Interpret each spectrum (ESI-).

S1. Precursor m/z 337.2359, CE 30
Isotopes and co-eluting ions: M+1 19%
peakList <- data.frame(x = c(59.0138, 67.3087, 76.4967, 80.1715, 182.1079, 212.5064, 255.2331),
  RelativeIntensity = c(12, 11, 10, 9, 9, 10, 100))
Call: Ion formula C18H34NaO4-; adduct and structure open. This ion alone may not settle the call. Elutes at 26.3 min.
Annotated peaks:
- m/z 59.0138 C2H3O2-
- m/z 255.2331 C16H31O2-

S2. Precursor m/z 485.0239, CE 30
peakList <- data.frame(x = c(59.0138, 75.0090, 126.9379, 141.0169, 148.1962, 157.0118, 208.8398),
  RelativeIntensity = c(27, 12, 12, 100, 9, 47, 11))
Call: Formula: undetermined. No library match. The spectrum may be mixed. Elutes at 26.4 min.

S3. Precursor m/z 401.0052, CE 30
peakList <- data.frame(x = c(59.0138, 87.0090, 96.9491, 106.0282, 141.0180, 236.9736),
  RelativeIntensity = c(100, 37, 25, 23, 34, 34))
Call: Tentative formulas, best first: C12H11N4O8P2-, score 0.36. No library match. The spectrum may be mixed. Elutes at 26.4 min.

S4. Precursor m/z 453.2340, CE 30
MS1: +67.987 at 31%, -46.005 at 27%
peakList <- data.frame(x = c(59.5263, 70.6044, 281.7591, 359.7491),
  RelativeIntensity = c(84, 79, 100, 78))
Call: Tentative composition C20H37O11-. This ion alone may not settle the call. Much of the strong signal is not assigned to this ion. Elutes at 26.4 min.

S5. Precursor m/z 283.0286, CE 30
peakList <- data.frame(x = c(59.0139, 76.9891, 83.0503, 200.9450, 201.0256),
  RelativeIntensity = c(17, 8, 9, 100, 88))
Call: Formula: undetermined. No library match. The spectrum may be mixed. Elutes at 26.5 min.

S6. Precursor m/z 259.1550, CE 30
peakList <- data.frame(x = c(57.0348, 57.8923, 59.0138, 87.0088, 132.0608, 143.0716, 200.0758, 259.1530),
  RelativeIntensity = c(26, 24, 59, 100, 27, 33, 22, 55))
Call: Tentative formulas, best first: C13H23O5-, score 0.73. Top candidate: [M-H]- of C13H24O5. If C13H23O5-: main product ions: 143.0716 C7H11O3-, 87.0088 C3H3O3-, 59.0138 C2H3O2-, 57.0348 C3H5O-. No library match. The spectrum may be mixed. Elutes at 26.7 min.

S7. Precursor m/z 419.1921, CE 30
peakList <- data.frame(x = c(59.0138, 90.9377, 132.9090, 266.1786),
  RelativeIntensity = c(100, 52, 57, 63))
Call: Tentative composition C19H31O10-. A better scan would help confirm this. Much of the strong signal is not assigned to this ion. The spectrum may be mixed. Elutes at 26.7 min.

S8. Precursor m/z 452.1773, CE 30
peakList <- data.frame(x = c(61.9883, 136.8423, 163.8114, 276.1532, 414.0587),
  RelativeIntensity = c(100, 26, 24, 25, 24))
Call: Tentative formulas, best first: C22H31ClN3O3S-, score 0.16. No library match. The spectrum may be mixed. Elutes at 26.8 min.

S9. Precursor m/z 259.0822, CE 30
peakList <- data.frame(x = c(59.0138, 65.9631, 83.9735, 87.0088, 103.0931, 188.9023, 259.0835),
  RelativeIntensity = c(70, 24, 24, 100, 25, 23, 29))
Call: Tentative composition C11H15O7-. The spectrum may be mixed. Elutes at 26.9 min.
Annotated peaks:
- m/z 59.0138 C2H3O2-
- m/z 87.0088 C3H3O3-
- m/z 259.0835 precursor
Chance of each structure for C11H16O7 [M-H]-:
- CC(=O)OC1C(C)OC(O)(C(C)=O)C1(O)C(C)=O: 0.10
- CC(=O)C1(O)OC(C)C(O)(C(C)=O)C1(O)C(C)=O: 0.05
- not listed: 0.85

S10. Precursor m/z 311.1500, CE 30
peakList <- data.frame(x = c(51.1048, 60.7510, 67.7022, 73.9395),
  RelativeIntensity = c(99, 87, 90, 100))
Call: Tentative composition C16H23O6-. This ion alone may not settle the call. Much of the strong signal is not assigned to this ion. The spectrum may be mixed. Elutes at 26.9 min.

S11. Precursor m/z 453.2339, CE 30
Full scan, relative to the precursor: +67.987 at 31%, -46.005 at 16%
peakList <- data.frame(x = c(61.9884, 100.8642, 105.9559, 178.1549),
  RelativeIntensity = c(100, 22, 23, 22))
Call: Tentative composition C20H37O11-. This ion alone may not settle the call. Much of the strong signal is not assigned to this ion. Elutes at 27.2 min.

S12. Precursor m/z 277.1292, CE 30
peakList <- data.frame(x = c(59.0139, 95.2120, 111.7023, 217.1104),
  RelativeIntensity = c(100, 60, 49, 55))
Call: Ion formula C12H21O7-; adduct and structure open. Much of the strong signal is not assigned to this ion. The spectrum may be mixed. Elutes at 27.4 min.

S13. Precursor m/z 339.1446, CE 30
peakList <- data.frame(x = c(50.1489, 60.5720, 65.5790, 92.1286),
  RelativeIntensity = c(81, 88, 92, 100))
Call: Tentative composition C17H23O7-. This ion alone may not settle the call. Much of the strong signal is not assigned to this ion. The spectrum may be mixed. Elutes at 27.4 min.

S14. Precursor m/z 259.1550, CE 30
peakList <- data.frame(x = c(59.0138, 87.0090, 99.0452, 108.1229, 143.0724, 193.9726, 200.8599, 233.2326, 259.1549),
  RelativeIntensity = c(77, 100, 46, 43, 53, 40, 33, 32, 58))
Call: Ion formula C13H23O5-; adduct and structure open. A better scan would help confirm this. The spectrum may be mixed. Elutes at 27.6 min.
Annotated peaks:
- m/z 59.0138 C2H3O2-
- m/z 87.0090 C3H3O3-
- m/z 99.0452 C5H7O2-
- m/z 259.1549 precursor

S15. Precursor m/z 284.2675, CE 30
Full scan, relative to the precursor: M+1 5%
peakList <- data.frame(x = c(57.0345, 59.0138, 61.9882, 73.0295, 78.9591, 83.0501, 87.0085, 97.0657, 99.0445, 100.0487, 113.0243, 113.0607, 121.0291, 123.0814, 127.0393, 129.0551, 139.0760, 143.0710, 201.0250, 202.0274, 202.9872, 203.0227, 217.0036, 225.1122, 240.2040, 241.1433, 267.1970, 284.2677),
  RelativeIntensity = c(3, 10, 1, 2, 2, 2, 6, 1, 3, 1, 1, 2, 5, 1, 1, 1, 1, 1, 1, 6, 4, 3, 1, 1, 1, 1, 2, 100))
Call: Formula: undetermined. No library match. Elutes at 27.7 min.

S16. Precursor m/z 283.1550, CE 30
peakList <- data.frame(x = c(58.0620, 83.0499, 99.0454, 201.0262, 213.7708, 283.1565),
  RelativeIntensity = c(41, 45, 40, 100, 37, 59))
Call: Tentative composition C15H23O5-. A better scan would help confirm this. The spectrum may be mixed. Elutes at 27.8 min.

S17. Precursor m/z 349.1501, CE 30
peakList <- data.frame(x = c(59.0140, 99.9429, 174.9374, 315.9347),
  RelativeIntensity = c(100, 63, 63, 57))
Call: Tentative composition C15H25O9-. Much of the strong signal is not assigned to this ion. The spectrum may be mixed. Elutes at 28.0 min.

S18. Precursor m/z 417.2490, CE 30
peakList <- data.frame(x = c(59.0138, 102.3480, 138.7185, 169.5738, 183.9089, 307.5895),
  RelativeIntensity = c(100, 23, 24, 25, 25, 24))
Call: Tentative composition C21H37O8-. A better scan would help confirm this. Much of the strong signal is not assigned to this ion. The spectrum may be mixed. Elutes at 28.0 min.

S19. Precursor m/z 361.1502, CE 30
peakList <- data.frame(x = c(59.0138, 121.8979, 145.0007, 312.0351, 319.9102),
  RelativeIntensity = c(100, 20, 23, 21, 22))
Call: Tentative composition C16H25O9-. The spectrum may be mixed. Elutes at 28.1 min.
Annotated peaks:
- m/z 59.0138 C2H3O2-

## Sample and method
Organism or sample type: Caenorhabditis elegans
Mass spectrometer: Thermo Orbitrap ID-X Tribrid
Time: day 1 adult
Medium: NGM plates with OP50, 51 mM NaCl
Method: negative mode lipidomics, C18
Genotype: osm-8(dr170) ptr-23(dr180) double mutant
Material: whole worms (day 1 adults)
This injection: sample source: C.Elegans tissue
Project: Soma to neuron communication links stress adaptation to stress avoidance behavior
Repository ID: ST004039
